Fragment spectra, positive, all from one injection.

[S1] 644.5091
strong (>30%): 213.076 [C10H13O5+]
medium (5-30%): 139.075 [C8H11O2+] 149.060 [C9H9O2+] 167.070 [C9H11O3+] 177.054 [C10H9O3+] 185.081 [C9H13O4+] 195.065 [C10H11O4+] 231.086 [C10H15O6+]
weak (<5%): 91.905 121.065 [C8H9O+] 123.080 343.212 391.282
Best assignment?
Likely formula C36H66O8 ([M+NH4]+, ion C36H70NO8+). Retention 639 s.

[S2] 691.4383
strong (>30%): 251.091 [C13H15O5+] 269.102 [C13H17O6+] 691.438 [C37H64NaO10+ (precursor)]
medium (5-30%): 177.091 [C11H13O2+] 187.075 [C12H11O2+] 205.086 [C12H13O3+] 215.070 [C13H11O3+] 223.096 [C12H15O4+] 233.081 [C13H13O4+] 325.165 [C17H25O6+] 459.270 [C25H40NaO6+] 519.294 [C27H44NaO8+] 631.417 [C35H60NaO8+ (C2H4O2 lost)]
weak (<5%): 91.904 131.086 [C10H11+] 159.080 [C11H11O+] 189.091 [C12H13O2+] 571.394 [C33H56NaO6+]
What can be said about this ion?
Ion formula probably C37H64NaO10+. This ion alone may not settle the call. Retention 587 s.

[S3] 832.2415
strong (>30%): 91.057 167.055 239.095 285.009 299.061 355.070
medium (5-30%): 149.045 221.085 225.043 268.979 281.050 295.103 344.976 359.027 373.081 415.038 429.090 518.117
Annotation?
Likely siloxane background ion. Retention 602 s.

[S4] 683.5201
strong (>30%): 308.149 [C16H22NO5+]
medium (5-30%): 101.071 [C4H9N2O+] 216.138 [C14H18NO+] 234.148 [C14H20NO2+] 244.133 [C15H18NO2+] 262.144 [C15H20NO3+] 280.154 [C15H22NO4+] 290.139 [C16H20NO4+] 326.159 [C16H24NO6+] 364.212 [C20H30NO5+]
weak (<5%): 174.127 217.122 218.154 272.127 [C16H18NO3+] 382.223 [C20H32NO6+]
What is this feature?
Ion formula probably C38H71N2O8+. Retention 590 s.

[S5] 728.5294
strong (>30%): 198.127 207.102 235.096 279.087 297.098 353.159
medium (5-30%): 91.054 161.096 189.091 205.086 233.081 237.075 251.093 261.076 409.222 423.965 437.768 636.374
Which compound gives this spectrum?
By mass alone: 91.054 C7H7+. Ranked ion formulas (unconfirmed): C38H75NNaO10+ 0.12. Retention 626 s.

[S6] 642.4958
strong (>30%): 211.060 [C10H11O5+]
medium (5-30%): 121.065 [C8H9O+] 137.060 [C8H9O2+] 149.060 [C9H9O2+] 165.054 [C9H9O3+] 183.064 [C9H11O4+] 193.049 [C10H9O4+] 229.070 [C10H13O6+] 253.071 [C12H13O6+]
weak (<5%): 147.044 175.038 207.065 [C11H11O4+] 235.061 309.138 323.183 341.195 579.939
Annotation?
[M+NH4]+ of C36H64O8; a weak lead is 4,6-bis(tridecoxycarbonyl)cyclohexane-1,3-dicarboxylic acid, CCCCCCCCCCCCCOC(=O)C1CC(C(=O)OCCCCCCCCCCCCC)C(C(=O)O)CC1C(=O)O or something close to it. Retention 642 s.

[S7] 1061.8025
strong (>30%): 105.000 [C3H5O2S+]
medium (5-30%): 85.101 [C6H13+] 97.101 [C7H13+] 111.117 [C8H15+] 123.011 [C3H7O3S+] 273.189 [C15H29O2S+] 345.209 [C18H33O4S+] 531.409
weak (<5%): 77.006 [C2H5OS+] 83.086 214.823 304.879 429.279 513.403 523.600 548.865 740.943 880.925
What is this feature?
Ion formula probably C60H117O10S2+. Retention 627 s.
Candidates for C30H58O5S [2M+H]+, with the chance of each: Didodecyl 3,3'-sulphinylbispropionate, CCCCCCCCCCCCOC(=O)CC[S+]([O-])CCC(=O)OCCCCCCCCCCCC, p=0.30 | not listed, p=0.70

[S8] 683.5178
strong (>30%): 308.149 [C16H22NO5+]
medium (5-30%): 101.071 [C4H9N2O+] 216.138 [C14H18NO+] 234.149 [C14H20NO2+] 244.133 [C15H18NO2+] 262.144 [C15H20NO3+] 280.155 [C15H22NO4+] 290.139 [C16H20NO4+] 326.158 [C16H24NO6+] 364.211 [C20H30NO5+]
weak (<5%): 150.090 174.128 188.143 217.123 218.154 [C14H20NO+] 246.148 272.127 382.222 [C20H32NO6+]
What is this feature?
Ion formula probably C38H71N2O8+. Retention 589 s.

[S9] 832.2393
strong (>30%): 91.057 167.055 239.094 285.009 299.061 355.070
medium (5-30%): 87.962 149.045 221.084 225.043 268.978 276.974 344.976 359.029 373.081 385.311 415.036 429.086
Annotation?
Likely siloxane background ion. Retention 605 s.

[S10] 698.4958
strong (>30%): 119.086 [C9H11+]
medium (5-30%): 85.101 [C6H13+] 95.085 [C7H11+] 97.101 [C7H13+] 109.101 [C8H13+] 111.044 [C6H7O2+] 123.117 [C9H15+] 129.055 [C6H9O3+] 135.080 [C9H11O+] 267.267 [C18H35O+] 413.326 [C24H45O5+] 547.395
weak (<5%): 81.070 [C6H9+] 83.050 91.054 107.086 111.117 524.547
Identity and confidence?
Likely formula C42H64O7 ([M+NH4]+, ion C42H68NO7+). Retention 635 s.
Candidates for C42H64O7 [M+NH4]+, with the chance of each: CCCCCCCCCCCCCCCCCC(=O)OCC(O)C1OC(c2ccc(C)c(C)c2)OC2COC(c3ccc(C)c(C)c3)OC21, p=0.47 | not listed, p=0.53

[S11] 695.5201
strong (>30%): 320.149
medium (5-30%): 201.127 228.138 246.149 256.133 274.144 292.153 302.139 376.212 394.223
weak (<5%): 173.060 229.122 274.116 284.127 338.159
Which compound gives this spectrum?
Ranked ion formulas (unconfirmed): C39H71N2O8+ 0.15. Retention 599 s.

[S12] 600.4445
strong (>30%): 225.076 [C11H13O5+]
medium (5-30%): 151.075 [C9H11O2+] 179.070 [C10H11O3+] 197.081 [C10H13O4+] 207.065 [C11H11O4+] 281.138 [C15H21O5+] 411.271 [C23H39O6+]
What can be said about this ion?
Likely formula C33H58O8 ([M+NH4]+, ion C33H62NO8+). Likely class: Carboxylic acids and derivatives. Retention 585 s.

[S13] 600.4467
strong (>30%): 225.076 [C11H13O5+]
medium (5-30%): 133.065 [C9H9O+] 161.060 [C10H9O2+] 179.070 [C10H11O3+] 189.054 [C11H9O3+] 197.081 [C10H13O4+] 207.065 [C11H11O4+] 281.138 [C15H21O5+] 299.148 [C15H23O6+]
weak (<5%): 151.076 [C9H11O2+] 411.273
What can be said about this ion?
Likely formula C33H58O8 ([M+NH4]+, ion C33H62NO8+). Likely class: Carboxylic acids and derivatives. Retention 589 s.

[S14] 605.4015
strong (>30%): 225.076 [C11H13O5+] 605.401 [C33H58NaO8+ (precursor)]
medium (5-30%): 179.070 [C10H11O3+] 207.065 [C11H11O4+] 433.255 [C23H38NaO6+] 493.276 [C25H42NaO8+] 545.380 [C31H54NaO6+ (C2H4O2 lost)]
weak (<5%): 107.085 [C8H11+] 133.064 [C9H9O+] 151.075 [C9H11O2+] 161.060 [C10H9O2+] 181.085 189.055 197.081 [C10H13O4+] 281.137 321.131 381.153 [C17H26NaO8+] 489.318
Which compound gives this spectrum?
Ion formula probably C33H58NaO8+. Retention 594 s.

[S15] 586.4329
strong (>30%): 211.060 [C10H11O5+]
medium (5-30%): 121.064 [C8H9O+] 137.060 [C8H9O2+] 149.060 [C9H9O2+] 165.054 [C9H9O3+] 193.049 [C10H9O4+] 229.071 [C10H13O6+] 267.123 [C14H19O5+] 285.133 [C14H21O6+]
weak (<5%): 140.989 147.044 175.038 183.065 [C9H11O4+]
Which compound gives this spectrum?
Ion formula probably C32H60NO8+. Retention 584 s.

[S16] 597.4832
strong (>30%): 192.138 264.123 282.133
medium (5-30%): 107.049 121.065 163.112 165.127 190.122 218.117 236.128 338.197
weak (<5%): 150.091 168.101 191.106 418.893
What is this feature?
Ranked ion formulas (unconfirmed): C34H65N2O6+ 0.33. Retention 591 s.

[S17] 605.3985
strong (>30%): 605.400 [C33H58NaO8+ (precursor)]
medium (5-30%): 179.070 [C10H11O3+] 207.065 [C11H11O4+] 225.075 [C11H13O5+] 433.253 [C23H38NaO6+] 493.276 [C25H42NaO8+] 545.380 [C31H54NaO6+ (C2H4O2 lost)]
weak (<5%): 231.008 346.159 498.671
Best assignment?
Ion formula probably C33H58NaO8+. Retention 596 s.

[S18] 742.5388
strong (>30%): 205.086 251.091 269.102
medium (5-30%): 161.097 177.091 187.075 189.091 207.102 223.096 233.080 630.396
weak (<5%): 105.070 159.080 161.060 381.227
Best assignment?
Ranked ion formulas (unconfirmed): C41H77NO8P+ 0.54. The first would be C41H76NO8P as [M+H]+. Assuming C41H77NO8P+: fragment formulas: 251.091 C13H15O5+, 233.080 C13H13O4+, 223.096 C12H15O4+, 207.102 C12H15O3+, 205.086 C12H13O3+, 189.091 C12H13O2+, 187.075 C12H11O2+, 177.091 C11H13O2+, 161.097 C11H13O+, 159.080 C11H11O+. Retention 638 s.

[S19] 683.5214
strong (>30%): 308.149 [C16H22NO5+]
medium (5-30%): 207.138 [C13H19O2+] 216.138 [C14H18NO+] 234.148 [C14H20NO2+] 244.133 [C15H18NO2+] 262.143 [C15H20NO3+] 272.128 [C16H18NO3+] 280.155 [C15H22NO4+] 290.138 [C16H20NO4+] 364.212 [C20H30NO5+] 382.221 [C20H32NO6+]
weak (<5%): 91.905 153.055 168.101 190.161 202.950 217.122 218.154
Best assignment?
Ion formula probably C38H71N2O8+. Retention 584 s.

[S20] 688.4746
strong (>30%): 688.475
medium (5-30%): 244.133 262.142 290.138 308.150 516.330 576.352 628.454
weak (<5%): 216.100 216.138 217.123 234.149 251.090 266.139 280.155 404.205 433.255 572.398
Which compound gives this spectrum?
Mass differences fit C2H4O2 to 628.454. Ranked ion formulas (unconfirmed): C33H71NO11P+ 0.10. Retention 592 s.

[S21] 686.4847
strong (>30%): 205.086 [C12H13O3+] 251.091 [C13H15O5+] 269.102 [C13H17O6+]
medium (5-30%): 177.091 [C11H13O2+] 187.075 [C12H11O2+] 223.096 [C12H15O4+] 233.081 [C13H13O4+] 325.164 [C17H25O6+] 381.227 [C21H33O6+]
weak (<5%): 105.069 133.101 159.080 161.096 [C11H13O+] 189.091 [C12H13O2+] 207.102 215.070 307.153 311.112 [C15H19O7+]
What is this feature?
Likely formula C37H64O10 ([M+NH4]+, ion C37H68NO10+). Retention 583 s.

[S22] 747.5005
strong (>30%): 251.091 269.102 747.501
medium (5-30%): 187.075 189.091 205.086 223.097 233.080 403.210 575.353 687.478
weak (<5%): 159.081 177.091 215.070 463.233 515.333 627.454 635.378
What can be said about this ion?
Mass differences fit C2H4O2 to 687.478. Retention 643 s.

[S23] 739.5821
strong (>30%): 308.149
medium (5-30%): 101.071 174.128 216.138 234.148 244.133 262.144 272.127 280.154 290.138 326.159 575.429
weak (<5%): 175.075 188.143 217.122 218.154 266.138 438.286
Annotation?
By mass alone: 174.128 C12H16N+, 101.071 C4H9N2O+. Ranked ion formulas (unconfirmed): C42H79N2O8+ 0.17. Retention 645 s.

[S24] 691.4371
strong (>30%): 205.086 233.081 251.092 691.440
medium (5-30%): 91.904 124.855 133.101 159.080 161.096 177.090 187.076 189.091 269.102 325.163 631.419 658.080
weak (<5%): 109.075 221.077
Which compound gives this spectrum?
By mass alone: 133.101 C10H13+, 109.075 C6H9N2+. Retention 592 s.

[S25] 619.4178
strong (>30%): 559.397 [C32H56NaO6+ (C2H4O2 lost)] 619.418 [C34H60NaO8+ (precursor)]
medium (5-30%): 499.375 [C30H52NaO4+]
weak (<5%): 81.070 [C6H9+] 129.966 266.214 443.734
Best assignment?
Ion formula probably C34H60NaO8+. Retention 586 s.
Candidates for C34H60O8 [M+Na]+, with the chance of each: CCCCCCCCCCC=CCCC1OC(C)(C)OC1CCC1OC(C)(C)OC1CCC(COC(C)=O)OC(C)=O, p=0.12 | CC(=O)OC(CCC1(C)OC1CCC1OC1(C)CCC(OC(C)=O)C(C)(O)CCCC(C)C)C(C)(O)CCC=C(C)C (in silico), p=0.05 | not listed, p=0.83

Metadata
Organism or sample type: Tunicata
Acquired on: Q Exactive
Preparation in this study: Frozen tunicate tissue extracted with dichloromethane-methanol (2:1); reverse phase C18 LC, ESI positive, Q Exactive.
Study design: Didemnid tunicates were collected around Algoa Bay, extracted for untargeted LC-MS/MS. The data were used for feature-based molecular networking and GNPS ion identity networking to explore natural products across tunicate species and sites.
Method: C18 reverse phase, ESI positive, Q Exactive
Strain: Didemnum sp - Orange
Material: tunicate tissue
Extract: dichloromethane-methanol (2:1)
Title: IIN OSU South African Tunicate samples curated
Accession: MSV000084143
